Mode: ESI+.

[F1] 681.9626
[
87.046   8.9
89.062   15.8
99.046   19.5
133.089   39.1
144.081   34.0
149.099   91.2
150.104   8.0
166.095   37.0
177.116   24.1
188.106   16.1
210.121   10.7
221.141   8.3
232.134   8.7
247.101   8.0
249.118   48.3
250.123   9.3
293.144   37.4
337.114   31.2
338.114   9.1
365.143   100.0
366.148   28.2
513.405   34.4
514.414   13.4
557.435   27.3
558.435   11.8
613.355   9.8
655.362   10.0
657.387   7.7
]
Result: Small ions: 99.046 C5H7O2+, 87.046 C4H7O2+. It comes off at 10.0 min.

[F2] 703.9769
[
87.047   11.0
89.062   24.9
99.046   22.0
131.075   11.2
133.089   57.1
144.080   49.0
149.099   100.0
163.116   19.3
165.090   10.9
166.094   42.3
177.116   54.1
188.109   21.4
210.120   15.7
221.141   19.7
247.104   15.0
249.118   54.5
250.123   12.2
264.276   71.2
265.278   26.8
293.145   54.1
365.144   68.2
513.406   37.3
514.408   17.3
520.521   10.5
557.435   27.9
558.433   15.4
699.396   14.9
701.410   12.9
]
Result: Small ions: 99.046 C5H7O2+, 89.062 C4H9O2+. Commonly read as 89.062 (polyethylene glycol unit), though other structures fit. It comes off at 10.0 min.

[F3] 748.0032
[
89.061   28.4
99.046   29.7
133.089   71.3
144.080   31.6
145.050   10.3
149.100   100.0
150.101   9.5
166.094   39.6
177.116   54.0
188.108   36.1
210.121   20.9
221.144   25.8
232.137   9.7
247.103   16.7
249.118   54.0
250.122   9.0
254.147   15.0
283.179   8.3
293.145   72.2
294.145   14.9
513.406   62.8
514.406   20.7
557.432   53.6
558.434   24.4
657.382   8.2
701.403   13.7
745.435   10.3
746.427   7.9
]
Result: Small ions: 99.046 C5H7O2+, 89.061 C4H9O2+. Commonly read as 89.061 (polyethylene glycol unit), though other structures fit. It comes off at 10.0 min.

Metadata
Species: Homo sapiens
Acquired on: maXis
Preparation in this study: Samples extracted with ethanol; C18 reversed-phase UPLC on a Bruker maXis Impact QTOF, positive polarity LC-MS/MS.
Clinical group: healthy late preterm infant
Method: C18 RP-UPLC maXis Impact positive mode
Material: feces
